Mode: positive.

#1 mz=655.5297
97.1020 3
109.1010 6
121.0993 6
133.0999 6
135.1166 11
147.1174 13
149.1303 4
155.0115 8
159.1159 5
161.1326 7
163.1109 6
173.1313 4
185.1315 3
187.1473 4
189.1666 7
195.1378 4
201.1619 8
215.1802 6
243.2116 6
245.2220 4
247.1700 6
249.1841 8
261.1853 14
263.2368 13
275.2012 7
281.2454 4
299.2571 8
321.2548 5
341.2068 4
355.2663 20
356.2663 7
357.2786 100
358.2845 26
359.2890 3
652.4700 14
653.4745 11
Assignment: [M+H]+ of C42H70O5; probably CCCCCC=CCC=CCCCCCCCC(=O)OC1CCC2(C)C(CCC3C2CC(O)C2(C)C(C(C)CCC(=O)O)CCC32)C1 or a near isomer. Likely class: Steroids and steroid derivatives. Estimated probability 0.73. RT 8.1 min.
Peaks: 109.1010 = C8H13+; 135.1166 = C10H15+; 147.1174 = C11H15+; 161.1326 = C12H17+; 163.1109 = C11H15O+; 195.1378 = C12H19O2+; 215.1802 = C16H23+; 243.2116 = C18H27+; 247.1700 = C16H23O2+; 249.1841 = C16H25O2+; 261.1853 = C17H25O2+; 263.2368 = C18H31O+; 275.2012 = C18H27O2+; 299.2571 = C18H35O3+; 357.2786 = C24H37O2+
Possible structures for C42H70O5 [M+H]+ (probability): CCCCCC=CCC=CCCCCCCCC(=O)OC1CCC2(C)C(CCC3C2CC(O)C2(C)C(C(C)CCC(=O)O)CCC32)C1: 0.37; CCCCCC=CCC=CCCCCCCCC(=O)OC1CCC2(C)C(C1)CC(O)C1C2CCC2(C)C(C(C)CCC(=O)O)CCC12 (in silico): 0.08; none of these: 0.55

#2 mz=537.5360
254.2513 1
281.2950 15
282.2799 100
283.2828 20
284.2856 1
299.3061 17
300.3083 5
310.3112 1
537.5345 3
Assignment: [M+H]+ of C34H68N2O2; a weak lead is N-[2-(hexadecanoylamino)ethyl]hexadecanamide, CCCCCCCCCCCCCCCC(=O)NCCNC(=O)CCCCCCCCCCCCCCC or something close to it. Likely class: Fatty Acyls. Estimated probability 0.68. RT 7.9 min.
Peaks: 281.2950 = C18H37N2+; 282.2799 = C18H36NO+; 299.3061 = C18H39N2O+; 537.5345 = C34H69N2O2+ precursor
Possible structures for C34H68N2O2 [M+H]+ (probability): N-[2-(hexadecanoylamino)ethyl]hexadecanamide, CCCCCCCCCCCCCCCC(=O)NCCNC(=O)CCCCCCCCCCCCCCC: 0.68; none of these: 0.32

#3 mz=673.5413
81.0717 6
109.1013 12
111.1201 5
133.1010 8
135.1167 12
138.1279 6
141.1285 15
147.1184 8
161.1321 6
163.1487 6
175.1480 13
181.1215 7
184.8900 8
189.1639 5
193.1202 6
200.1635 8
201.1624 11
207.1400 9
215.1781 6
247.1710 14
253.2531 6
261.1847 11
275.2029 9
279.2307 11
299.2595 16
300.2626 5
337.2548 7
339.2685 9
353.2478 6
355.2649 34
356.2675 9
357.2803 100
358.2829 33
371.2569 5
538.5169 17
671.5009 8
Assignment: [M+H]+ of C42H72O6; a weak lead is CCCCCCCCC=CCCCCCCCC(=O)OC1CCC2(C)C(C1)CC(O)C1C2CC(O)C2(C)C(C(C)CCC(=O)O)CCC12 or something close to it. Likely class: Steroids and steroid derivatives. Estimated probability 0.59. RT 8.2 min.
Peaks: 109.1013 = C8H13+; 133.1010 = C10H13+; 135.1167 = C10H15+; 161.1321 = C12H17+; 163.1487 = C12H19+; 175.1480 = C13H19+; 181.1215 = C11H17O2+; 189.1639 = C14H21+; 253.2531 = C17H33O+; 261.1847 = C17H25O2+; 279.2307 = C18H31O2+; 299.2595 = C18H35O3+; 339.2685 = C24H35O+; 353.2478 = C24H33O2+; 355.2649 = C24H35O2+; 357.2803 = C24H37O2+; 371.2569 = C24H35O3+

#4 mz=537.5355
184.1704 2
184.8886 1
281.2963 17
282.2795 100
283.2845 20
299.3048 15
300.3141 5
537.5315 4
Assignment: [M+H]+ of C34H68N2O2; a weak lead is N-[2-(hexadecanoylamino)ethyl]hexadecanamide, CCCCCCCCCCCCCCCC(=O)NCCNC(=O)CCCCCCCCCCCCCCC or something close to it. Likely class: Fatty Acyls. Estimated probability 0.68. RT 7.9 min.
Peaks: 281.2963 = C18H37N2+; 282.2795 = C18H36NO+; 299.3048 = C18H39N2O+; 537.5315 = C34H69N2O2+ precursor
Possible structures for C34H68N2O2 [M+H]+ (probability): N-[2-(hexadecanoylamino)ethyl]hexadecanamide, CCCCCCCCCCCCCCCC(=O)NCCNC(=O)CCCCCCCCCCCCCCC: 0.68; none of these: 0.32

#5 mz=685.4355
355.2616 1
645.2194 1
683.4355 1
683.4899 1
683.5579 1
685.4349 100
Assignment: Ion formula C42H63NaO4P+; adduct and structure open. This ion alone may not settle the call. RT 7.6 min.

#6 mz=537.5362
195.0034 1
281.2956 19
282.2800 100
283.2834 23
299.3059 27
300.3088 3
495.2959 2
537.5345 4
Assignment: [M+H]+ of C34H68N2O2; a weak lead is N-[2-(hexadecanoylamino)ethyl]hexadecanamide, CCCCCCCCCCCCCCCC(=O)NCCNC(=O)CCCCCCCCCCCCCCC or something close to it. Estimated probability 0.68. RT 7.9 min.
Peaks: 281.2956 = C18H37N2+; 282.2800 = C18H36NO+; 299.3059 = C18H39N2O+; 537.5345 = C34H69N2O2+ precursor
Possible structures for C34H68N2O2 [M+H]+ (probability): N-[2-(hexadecanoylamino)ethyl]hexadecanamide, CCCCCCCCCCCCCCCC(=O)NCCNC(=O)CCCCCCCCCCCCCCC: 0.68; none of these: 0.32

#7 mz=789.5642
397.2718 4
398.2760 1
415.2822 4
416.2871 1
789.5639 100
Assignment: [M+Na]+ of C48H78O7; probably CC(CCC(=O)O)C1CCC2C3C(O)CC4CC(OC(=O)CCC(C)C5CCC6C7CCC8CC(O)CCC8(C)C7CC(O)C56C)CCC4(C)C3CCC12C or a near isomer. Likely class: Steroids and steroid derivatives. Estimated probability 0.84. RT 7.6 min.
Peaks: 397.2718 = C24H38NaO3+; 415.2822 = C24H40NaO4+; 789.5639 = C48H78NaO7+ precursor
Possible structures for C48H78O7 [M+Na]+ (probability): CC(CCC(=O)O)C1CCC2C3C(O)CC4CC(OC(=O)CCC(C)C5CCC6C7CCC8CC(O)CCC8(C)C7CC(O)C56C)CCC4(C)C3CCC12C: 0.18; CC(CCC(=O)OC1CCC2(C)C(CCC3C2CC(O)C2(C)C(C(C)CCC(=O)O)CCC32)C1)C1CCC2C3CCC4CC(O)CCC4(C)C3CC(O)C12C: 0.10; CC(CCC(=O)OC1CCC2(C)C(C1)CC(O)C1C2CCC2(C)C(C(C)CCC(=O)O)CCC12)C1CCC2C3C(O)CC4CC(O)CCC4(C)C3CCC12C: 0.07; CC(CCC(=O)OC1CC2CC(O)CCC2(C)C2CCC3(C)C(C(C)CCC(=O)O)CCC3C12)C1CCC2C3C(O)CC4CC(O)CCC4(C)C3CCC12C: 0.04; CC(CCC(=O)OC1CCC2(C)C(CCC3C2CC(O)C2(C)C(C(C)CCC(=O)O)CCC32)C1)C1CCC2C3C(O)CC4CC(O)CCC4(C)C3CCC12C: 0.03; none of these: 0.58

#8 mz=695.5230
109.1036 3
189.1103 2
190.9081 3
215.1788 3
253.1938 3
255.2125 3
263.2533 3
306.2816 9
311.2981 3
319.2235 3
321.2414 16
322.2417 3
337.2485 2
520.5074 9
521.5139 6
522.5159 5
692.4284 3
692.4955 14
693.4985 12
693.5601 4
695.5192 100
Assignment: Tentative composition C42H72NaO6+. This scan alone may not settle the call. RT 8.2 min.

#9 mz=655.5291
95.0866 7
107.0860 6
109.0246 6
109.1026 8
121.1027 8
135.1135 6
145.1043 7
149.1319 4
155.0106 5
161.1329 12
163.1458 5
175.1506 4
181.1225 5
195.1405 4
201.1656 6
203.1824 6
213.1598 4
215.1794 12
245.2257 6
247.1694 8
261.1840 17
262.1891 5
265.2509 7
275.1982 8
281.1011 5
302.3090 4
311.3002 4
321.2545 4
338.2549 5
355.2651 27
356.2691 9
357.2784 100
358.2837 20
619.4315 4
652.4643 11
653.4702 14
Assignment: [M+H]+ of C42H70O5; a weak lead is CCCCCC=CCC=CCCCCCCCC(=O)OC1CCC2(C)C(CCC3C2CC(O)C2(C)C(C(C)CCC(=O)O)CCC32)C1 or something close to it. This scan alone may not settle the call. Estimated probability 0.55. RT 8.1 min.
Peaks: 107.0860 = C8H11+; 161.1329 = C12H17+; 181.1225 = C11H17O2+; 215.1794 = C16H23+; 245.2257 = C18H29+; 247.1694 = C16H23O2+; 261.1840 = C17H25O2+; 357.2784 = C24H37O2+
Possible structures for C42H70O5 [M+H]+ (probability): CCCCCC=CCC=CCCCCCCCC(=O)OC1CCC2(C)C(CCC3C2CC(O)C2(C)C(C(C)CCC(=O)O)CCC32)C1: 0.38; none of these: 0.62

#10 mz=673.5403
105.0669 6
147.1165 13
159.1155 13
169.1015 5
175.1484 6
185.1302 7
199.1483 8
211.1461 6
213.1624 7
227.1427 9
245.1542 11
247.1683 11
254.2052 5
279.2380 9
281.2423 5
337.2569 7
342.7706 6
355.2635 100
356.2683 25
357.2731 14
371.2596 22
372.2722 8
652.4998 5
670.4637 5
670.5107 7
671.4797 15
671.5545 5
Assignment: [M+H]+ of C42H72O6; probably CCCCCCCCC=CCCCCCCCC(=O)OC1CCC2(C)C(C1)CC(O)C1C2CC(O)C2(C)C(C(C)CCC(=O)O)CCC12 or a near isomer. Likely class: Steroids and steroid derivatives. Estimated probability 0.76. RT 7.8 min.
Peaks: 147.1165 = C11H15+; 169.1015 = C13H13+; 175.1484 = C13H19+; 199.1483 = C15H19+; 227.1427 = C16H19O+; 245.1542 = C16H21O2+; 247.1683 = C16H23O2+; 355.2635 = C24H35O2+; 371.2596 = C24H35O3+
Possible structures for C42H72O6 [M+H]+ (probability): CCCCCCCCC=CCCCCCCCC(=O)OC1CCC2(C)C(C1)CC(O)C1C2CC(O)C2(C)C(C(C)CCC(=O)O)CCC12: 0.24; CCCCCCCCC=CCCCCCCCC(=O)C1(O)CCC2(C)C(CC(O)C3C2CC(O)C2(C)C(C(C)CCC(=O)O)CCC32)C1: 0.04; none of these: 0.72

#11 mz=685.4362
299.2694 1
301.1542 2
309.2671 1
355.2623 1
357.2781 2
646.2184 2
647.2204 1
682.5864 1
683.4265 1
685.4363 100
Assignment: Ion formula C42H63NaO4P+; adduct and structure open. This ion alone may not settle the call. RT 7.7 min.

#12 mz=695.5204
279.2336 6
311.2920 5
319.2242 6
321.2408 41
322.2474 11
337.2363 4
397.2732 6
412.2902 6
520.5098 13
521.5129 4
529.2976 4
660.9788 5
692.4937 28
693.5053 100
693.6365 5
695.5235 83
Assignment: Tentative composition C42H72NaO6+. RT 8.1 min.

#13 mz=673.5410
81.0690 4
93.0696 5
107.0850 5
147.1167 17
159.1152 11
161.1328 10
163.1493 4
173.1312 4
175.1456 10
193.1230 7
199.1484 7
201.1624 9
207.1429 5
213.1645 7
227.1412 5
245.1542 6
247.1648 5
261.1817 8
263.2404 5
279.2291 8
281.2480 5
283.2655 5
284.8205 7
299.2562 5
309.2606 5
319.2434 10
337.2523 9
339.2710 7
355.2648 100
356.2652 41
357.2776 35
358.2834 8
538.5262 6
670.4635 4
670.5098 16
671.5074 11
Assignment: [M+H]+ of C42H72O6; probably CCCCCCCCC=CCCCCCCCC(=O)OC1CCC2(C)C(C1)CC(O)C1C2CC(O)C2(C)C(C(C)CCC(=O)O)CCC12 or a near isomer. Likely class: Steroids and steroid derivatives. Estimated probability 0.75. RT 8.1 min.
Peaks: 81.0690 = C6H9+; 93.0696 = C7H9+; 107.0850 = C8H11+; 147.1167 = C11H15+; 161.1328 = C12H17+; 193.1230 = C12H17O2+; 199.1484 = C15H19+; 213.1645 = C16H21+; 245.1542 = C16H21O2+; 281.2480 = C18H33O2+; 319.2434 = C24H31+; 337.2523 = C24H33O+; 355.2648 = C24H35O2+; 357.2776 = C24H37O2+
Possible structures for C42H72O6 [M+H]+ (probability): CCCCCCCCC=CCCCCCCCC(=O)OC1CCC2(C)C(C1)CC(O)C1C2CC(O)C2(C)C(C(C)CCC(=O)O)CCC12: 0.08; CCCCCCC(O)CC=CCCCCCCCC(=O)OC1CCC2(C)C(CCC3C2CC(O)C2(C)C(C(C)CCC(=O)O)CCC32)C1 (in silico): 0.03; none of these: 0.89

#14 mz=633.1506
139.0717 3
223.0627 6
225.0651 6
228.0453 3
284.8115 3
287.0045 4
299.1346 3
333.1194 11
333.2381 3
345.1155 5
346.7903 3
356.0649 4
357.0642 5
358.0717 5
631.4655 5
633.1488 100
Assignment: Reads as siloxane background ion. This scan alone may not settle the call. Estimated probability 0.93. RT 7.7 min.

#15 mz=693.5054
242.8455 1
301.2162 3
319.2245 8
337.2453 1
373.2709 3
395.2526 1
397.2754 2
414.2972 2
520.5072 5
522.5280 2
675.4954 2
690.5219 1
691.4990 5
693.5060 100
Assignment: Ion C42H70NaO6+, likely [M+Na]+ of C42H70O6; structure open. Likely class: Steroids and steroid derivatives. This ion alone may not settle the call. Estimated probability 0.88. RT 8.0 min.
Peaks: 301.2162 = C20H29O2+; 319.2245 = C18H32NaO3+; 373.2709 = C22H38NaO3+; 397.2754 = C26H37O3+; 675.4954 = C42H68NaO5+ loss of H2O
